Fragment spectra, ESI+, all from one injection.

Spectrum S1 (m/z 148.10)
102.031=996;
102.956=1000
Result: Reads as inorganic or metal-containing ion. This scan alone may not settle the call. RT 407 s.

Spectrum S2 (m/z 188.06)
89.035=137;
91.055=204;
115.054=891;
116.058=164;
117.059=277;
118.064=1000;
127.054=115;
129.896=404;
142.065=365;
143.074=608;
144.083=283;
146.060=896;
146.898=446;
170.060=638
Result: Reads as inorganic or metal-containing ion. This scan alone may not settle the call. RT 407 s.

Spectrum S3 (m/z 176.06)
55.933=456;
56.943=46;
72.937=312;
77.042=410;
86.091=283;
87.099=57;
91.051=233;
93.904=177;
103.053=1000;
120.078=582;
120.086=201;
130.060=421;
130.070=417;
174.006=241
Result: Reads as inorganic or metal-containing ion. This scan alone may not settle the call. RT 369 s.

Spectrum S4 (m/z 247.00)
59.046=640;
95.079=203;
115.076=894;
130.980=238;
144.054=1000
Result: Reads as inorganic or metal-containing ion. This scan alone may not settle the call. RT 363 s.

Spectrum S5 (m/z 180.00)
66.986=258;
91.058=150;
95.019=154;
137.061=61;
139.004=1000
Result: Reads as calcium adduct ion (CaC6H8N2S+). RT 394 s.

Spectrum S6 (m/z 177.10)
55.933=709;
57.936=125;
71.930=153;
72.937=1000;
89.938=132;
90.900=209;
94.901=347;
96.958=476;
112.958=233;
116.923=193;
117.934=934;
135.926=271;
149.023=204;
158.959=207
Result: Reads as inorganic or metal-containing ion. RT 391 s.

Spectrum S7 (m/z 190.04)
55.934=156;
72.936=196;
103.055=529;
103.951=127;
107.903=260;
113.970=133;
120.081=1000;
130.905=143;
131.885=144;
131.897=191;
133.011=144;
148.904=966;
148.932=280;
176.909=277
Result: Reads as inorganic or metal-containing ion. This scan alone may not settle the call. RT 395 s.

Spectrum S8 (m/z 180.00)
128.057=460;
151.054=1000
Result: Reads as inorganic or metal-containing ion. This scan alone may not settle the call. RT 406 s.

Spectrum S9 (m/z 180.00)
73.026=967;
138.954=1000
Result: Reads as inorganic or metal-containing ion. This scan alone may not settle the call. RT 389 s.

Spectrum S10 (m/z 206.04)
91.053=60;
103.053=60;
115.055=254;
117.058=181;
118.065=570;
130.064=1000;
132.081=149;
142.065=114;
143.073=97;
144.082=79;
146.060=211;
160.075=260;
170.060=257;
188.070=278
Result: No annotation. RT 397 s.

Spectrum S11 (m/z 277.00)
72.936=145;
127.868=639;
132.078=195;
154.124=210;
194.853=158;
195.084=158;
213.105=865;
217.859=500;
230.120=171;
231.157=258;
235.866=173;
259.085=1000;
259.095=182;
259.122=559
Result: Reads as inorganic or metal-containing ion. This scan alone may not settle the call. RT 380 s.

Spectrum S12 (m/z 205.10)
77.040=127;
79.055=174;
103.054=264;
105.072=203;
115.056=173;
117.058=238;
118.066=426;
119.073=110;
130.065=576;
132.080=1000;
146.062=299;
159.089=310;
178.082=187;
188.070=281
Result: Unknown. RT 389 s.

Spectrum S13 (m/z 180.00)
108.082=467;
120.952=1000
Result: Reads as inorganic or metal-containing ion. This scan alone may not settle the call. RT 384 s.

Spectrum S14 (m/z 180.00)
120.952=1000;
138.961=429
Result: Reads as inorganic or metal-containing ion. This scan alone may not settle the call. RT 365 s.

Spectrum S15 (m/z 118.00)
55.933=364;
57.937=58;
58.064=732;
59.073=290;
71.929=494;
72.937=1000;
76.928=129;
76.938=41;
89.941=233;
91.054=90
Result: Reads as inorganic or metal-containing ion. RT 396 s.

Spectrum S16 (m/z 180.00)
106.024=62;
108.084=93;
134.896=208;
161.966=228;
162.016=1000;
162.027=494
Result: Reads as inorganic or metal-containing ion. This scan alone may not settle the call. RT 370 s.

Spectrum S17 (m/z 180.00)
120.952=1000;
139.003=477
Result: Reads as inorganic or metal-containing ion. This scan alone may not settle the call. RT 382 s.

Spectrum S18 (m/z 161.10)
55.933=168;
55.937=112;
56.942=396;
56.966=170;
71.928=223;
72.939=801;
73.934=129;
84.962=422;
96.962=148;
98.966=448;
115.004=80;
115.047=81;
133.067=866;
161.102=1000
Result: Reads as inorganic or metal-containing ion. This scan alone may not settle the call. RT 372 s.

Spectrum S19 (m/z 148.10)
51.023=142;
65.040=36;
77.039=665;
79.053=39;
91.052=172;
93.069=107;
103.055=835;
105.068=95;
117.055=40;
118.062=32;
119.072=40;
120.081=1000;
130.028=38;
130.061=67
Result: Unassigned. RT 369 s.

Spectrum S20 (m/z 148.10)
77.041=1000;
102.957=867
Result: Reads as inorganic or metal-containing ion. This scan alone may not settle the call. RT 386 s.

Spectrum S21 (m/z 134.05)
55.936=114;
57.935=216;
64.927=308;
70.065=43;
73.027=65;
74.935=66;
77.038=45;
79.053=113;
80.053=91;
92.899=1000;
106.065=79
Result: Reads as inorganic or metal-containing ion. RT 367 s.

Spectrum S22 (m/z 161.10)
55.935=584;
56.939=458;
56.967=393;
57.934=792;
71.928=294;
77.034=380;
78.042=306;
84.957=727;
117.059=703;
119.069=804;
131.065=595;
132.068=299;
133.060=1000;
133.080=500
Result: Reads as inorganic or metal-containing ion. This scan alone may not settle the call. RT 396 s.

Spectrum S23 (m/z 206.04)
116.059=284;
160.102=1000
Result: Reads as siloxane background ion. This scan alone may not settle the call. RT 364 s.

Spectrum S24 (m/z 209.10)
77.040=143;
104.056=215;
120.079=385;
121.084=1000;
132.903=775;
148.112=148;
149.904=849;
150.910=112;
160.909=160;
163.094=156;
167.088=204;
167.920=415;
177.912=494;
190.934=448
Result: Reads as inorganic or metal-containing ion. This scan alone may not settle the call. The spectrum may be mixed. RT 394 s.

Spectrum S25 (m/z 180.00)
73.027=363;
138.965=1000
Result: Reads as inorganic or metal-containing ion. This scan alone may not settle the call. RT 408 s.

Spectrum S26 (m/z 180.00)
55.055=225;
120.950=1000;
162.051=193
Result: Reads as inorganic or metal-containing ion. This scan alone may not settle the call. RT 387 s.

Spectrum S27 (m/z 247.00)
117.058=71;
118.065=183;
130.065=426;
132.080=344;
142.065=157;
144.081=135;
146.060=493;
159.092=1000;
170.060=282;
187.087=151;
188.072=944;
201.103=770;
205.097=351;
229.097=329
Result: Unknown. RT 406 s.

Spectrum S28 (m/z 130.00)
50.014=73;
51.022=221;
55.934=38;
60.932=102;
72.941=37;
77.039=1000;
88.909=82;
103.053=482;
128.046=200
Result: Reads as inorganic or metal-containing ion. This scan alone may not settle the call. RT 396 s.

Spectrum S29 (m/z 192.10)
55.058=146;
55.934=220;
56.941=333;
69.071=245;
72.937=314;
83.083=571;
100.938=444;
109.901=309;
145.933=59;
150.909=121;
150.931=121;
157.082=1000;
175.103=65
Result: Reads as inorganic or metal-containing ion. This scan alone may not settle the call. RT 374 s.

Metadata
Sample origin: Mus musculus
MS platform: ABI Sciex 5600 TripleTOF
Study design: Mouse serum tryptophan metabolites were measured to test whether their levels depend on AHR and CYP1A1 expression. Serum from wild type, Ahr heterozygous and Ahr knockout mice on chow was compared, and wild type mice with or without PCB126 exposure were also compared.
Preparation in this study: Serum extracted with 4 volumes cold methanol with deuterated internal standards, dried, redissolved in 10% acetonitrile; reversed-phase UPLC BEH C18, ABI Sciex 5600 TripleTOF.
Run details: genotype: wild type; treatment: PCB126; material: serum; chromatography: Reversed phase; ACQUITY UPLC BEH C18 (100 x 2.1mm,1.7um)
Data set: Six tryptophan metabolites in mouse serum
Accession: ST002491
